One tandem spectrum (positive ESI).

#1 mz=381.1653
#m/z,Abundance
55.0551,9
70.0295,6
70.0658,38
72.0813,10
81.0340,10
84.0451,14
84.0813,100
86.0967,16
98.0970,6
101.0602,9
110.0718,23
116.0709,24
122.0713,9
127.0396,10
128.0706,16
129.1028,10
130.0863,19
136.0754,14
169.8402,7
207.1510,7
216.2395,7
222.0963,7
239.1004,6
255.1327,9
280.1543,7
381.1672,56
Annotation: Formula candidates: C18H25N2O7+ (79% of fragment height). Low-mass fragments fit 130.0863 C6H12NO2+, 129.1028 C6H13N2O+, 128.0706 C6H10NO2+, 127.0396 C6H7O3+, 122.0713 C6H8N3+, 116.0709 C5H10NO2+, 110.0718 C5H8N3+, 101.0602 C5H9O2+, 98.0970 C6H12N+, 86.0967 C5H12N+, 84.0813 C5H10N+, 84.0451 C4H6NO+, 81.0340 C5H5O+, 72.0813 C4H10N+, 70.0658 C4H8N+, 70.0295 C3H4NO+. Eluted at 31 s.

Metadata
Organism: Rattus norvegicus
Acquired on: Q Exactive
Run details: strain: Sprague Dawley; latitude and longitude as deposited: 42.06 N, 87.67 W; extract: methanol-water methanol-water (1:1); method: C18 reverse phase, positive mode, Q Exactive; material: feces; treatment: control diet; time: time point 1
Title: ONR Primary - Stool and Plasma
Tags: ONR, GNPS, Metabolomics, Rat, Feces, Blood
